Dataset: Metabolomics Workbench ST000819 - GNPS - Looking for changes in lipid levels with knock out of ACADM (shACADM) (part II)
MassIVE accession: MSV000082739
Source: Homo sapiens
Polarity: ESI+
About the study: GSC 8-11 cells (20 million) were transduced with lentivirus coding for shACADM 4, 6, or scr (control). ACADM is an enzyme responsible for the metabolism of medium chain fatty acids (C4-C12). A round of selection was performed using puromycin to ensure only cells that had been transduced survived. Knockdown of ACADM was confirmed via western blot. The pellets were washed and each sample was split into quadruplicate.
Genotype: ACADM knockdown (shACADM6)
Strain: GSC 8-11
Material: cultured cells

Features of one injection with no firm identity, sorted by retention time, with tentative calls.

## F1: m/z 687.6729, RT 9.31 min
303.3046	2	C22H39+
321.3146	6	C22H41O+
338.3413	35	C22H44NO+
350.3416	18	C23H44NO+
687.6741	100	C45H87N2O2+ precursor
Interpretation: Tentatively N-[[[(Z)-docos-13-enoyl]amino]methyl]docos-13-enamide, CCCCCCCCC=CCCCCCCCCCCCC(=O)NCNC(=O)CCCCCCCCCCCC=CCCCCCCCC or a related isomer (C45H86N2O2, [M+H]+). Estimated probability 0.58.

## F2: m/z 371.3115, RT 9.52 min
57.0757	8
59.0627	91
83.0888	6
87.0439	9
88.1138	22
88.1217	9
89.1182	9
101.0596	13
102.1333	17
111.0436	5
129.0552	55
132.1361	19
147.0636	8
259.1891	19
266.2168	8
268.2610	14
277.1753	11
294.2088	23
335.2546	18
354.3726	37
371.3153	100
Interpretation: Fragments with one fitting formula: 129.0552 C6H9O3+, 87.0439 C4H7O2+. Formula: undetermined. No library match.

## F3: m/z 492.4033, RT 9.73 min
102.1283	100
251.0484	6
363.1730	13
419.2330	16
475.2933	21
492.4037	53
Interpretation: Best ion formula, uncertain: C30H54NO4+. The call may need more than this one scan. Estimated probability 0.64.

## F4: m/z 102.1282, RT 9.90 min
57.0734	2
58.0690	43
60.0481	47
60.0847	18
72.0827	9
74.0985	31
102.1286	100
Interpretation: Best ion formula, uncertain: C6H16N+. Much of the strong signal is not assigned to this ion.

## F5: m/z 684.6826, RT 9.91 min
313.2723	42	C19H37O3+
649.6458	100	C43H85O3+ (loss of H2O + NH3)
667.6567	55	C43H87O4+ (loss of NH3)
684.6816	15	C43H90NO4+ precursor
Interpretation: Ion C43H90NO4+, likely [M+NH4]+ of C43H86O4; structure open. Class: Glycerolipids. Estimated probability 1.00.

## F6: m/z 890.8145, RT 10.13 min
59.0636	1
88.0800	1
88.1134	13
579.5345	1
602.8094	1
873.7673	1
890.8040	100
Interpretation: Best ion formula, uncertain: C56H108NO6+.

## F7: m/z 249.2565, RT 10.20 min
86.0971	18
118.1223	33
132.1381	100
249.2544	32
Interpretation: Formula: undetermined. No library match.

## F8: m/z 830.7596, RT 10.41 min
269.2255	1	C20H29+
507.4744	1	C33H63O3+
509.4895	16	C33H65O3+
531.4773	3	C35H63O3+
533.4819	3	C34H63NO3+•
535.5050	1	C35H67O3+
537.5259	3
545.4562	2	C35H61O4+
547.4704	20	C35H63O4+
549.4799	3
557.4865	9
559.5058	5	C37H67O3+
561.5213	12	C37H69O3+
563.5368	22	C37H71O3+
571.4741	5
573.4841	17	C37H65O4+
575.4987	1	C37H67O4+
585.5062	2
585.5271	4
589.5506	1	C39H73O3+
813.7286	10	C53H97O5+ (loss of NH3)
830.7488	100	C53H100NO5+ precursor
Interpretation: Ion C53H100NO5+, likely [M+NH4]+ of C53H96O5; structure open. Estimated probability 0.78.

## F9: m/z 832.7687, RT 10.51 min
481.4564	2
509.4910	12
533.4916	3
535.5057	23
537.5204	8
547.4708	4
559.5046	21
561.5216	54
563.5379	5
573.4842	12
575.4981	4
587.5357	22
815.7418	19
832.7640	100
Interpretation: Precursor loses NH3 to 815.7418. Formula: undetermined. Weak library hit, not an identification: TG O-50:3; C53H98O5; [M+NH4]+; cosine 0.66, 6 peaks.

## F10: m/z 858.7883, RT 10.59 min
509.4906	17	C33H65O3+
535.5063	12	C35H67O3+
537.5229	12	C35H69O3+
559.5064	7	C37H67O3+
561.5230	4	C37H69O3+
563.5359	12	C37H71O3+
571.4705	1
572.4750	1
573.4843	5	C37H65O4+
575.5023	8	C37H67O4+
585.5208	22	C39H69O3+
587.5381	18	C39H71O3+
589.5522	9	C39H73O3+
599.5030	9
600.5040	1
601.5113	4
613.5515	12	C41H73O3+
841.7610	29	C55H101O5+ (loss of NH3)
858.7855	100	C55H104NO5+ precursor
Interpretation: Ion C55H104NO5+, likely [M+NH4]+ of C55H100O5; structure open. Class: Glycerolipids. Estimated probability 0.88.

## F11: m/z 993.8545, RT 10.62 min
59.0642	3
908.7766	28
933.7886	3	C61H105O6+ (loss of C2H8N2)
935.7968	2
976.8389	3
993.8553	100	C63H113N2O6+ precursor
Interpretation: Best ion formula, uncertain: C63H113N2O6+. This ion alone may not settle the call. Estimated probability 0.61.

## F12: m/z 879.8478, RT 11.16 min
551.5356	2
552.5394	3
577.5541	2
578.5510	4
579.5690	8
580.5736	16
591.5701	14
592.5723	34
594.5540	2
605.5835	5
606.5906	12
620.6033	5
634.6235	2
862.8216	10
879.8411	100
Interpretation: The ion is C55H111N2O5+. This ion alone may not settle the call.

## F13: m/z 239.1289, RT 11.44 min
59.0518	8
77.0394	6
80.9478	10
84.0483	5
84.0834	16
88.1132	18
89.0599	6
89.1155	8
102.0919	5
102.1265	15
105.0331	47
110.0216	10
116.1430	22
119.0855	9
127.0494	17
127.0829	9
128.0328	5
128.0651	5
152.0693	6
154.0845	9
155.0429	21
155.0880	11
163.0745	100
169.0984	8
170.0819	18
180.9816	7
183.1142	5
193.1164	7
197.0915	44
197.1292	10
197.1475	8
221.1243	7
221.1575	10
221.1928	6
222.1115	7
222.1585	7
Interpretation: Best ion formula, uncertain: C13H19O4+. This scan alone may not settle the call.

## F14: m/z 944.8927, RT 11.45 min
575.5027	5	C37H67O4+
593.5839	8	C39H77O3+
601.5162	5
619.6003	3	C41H79O3+
621.6149	16	C41H81O3+
643.5999	4	C43H79O3+
645.6168	11	C43H81O3+
647.6318	18	C43H83O3+
671.6315	47	C45H83O3+
673.6465	23	C45H85O3+
699.6636	4	C47H87O3+
927.8673	18	C61H115O5+ (loss of NH3)
944.8931	100	C61H118NO5+ precursor
Interpretation: Best ion formula, uncertain: C61H118NO5+.

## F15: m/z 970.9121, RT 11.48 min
593.5812	2
601.5174	7	C39H69O4+
603.5338	3	C39H71O4+
619.6007	6	C41H79O3+
621.6165	3	C41H81O3+
645.6104	2
647.6306	25	C43H83O3+
671.6310	9	C45H83O3+
673.6460	7	C45H85O3+
675.6632	4	C45H87O3+
697.6458	40	C47H85O3+
699.6588	8	C47H87O3+
953.8851	23	C63H117O5+ (loss of NH3)
970.9088	100	C63H120NO5+ precursor
Interpretation: Best ion formula, uncertain: C63H120NO5+.

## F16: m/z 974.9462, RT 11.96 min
577.5161	8	C37H69O4+
603.5344	7
647.6318	7	C43H83O3+
649.6478	9	C43H85O3+
673.6483	8	C45H85O3+
675.6627	68	C45H87O3+
701.6782	77	C47H89O3+
703.6943	9	C47H91O3+
957.9167	15	C63H121O5+ (loss of NH3)
974.9438	100	C63H124NO5+ precursor
Interpretation: Best ion formula, uncertain: C63H124NO5+.
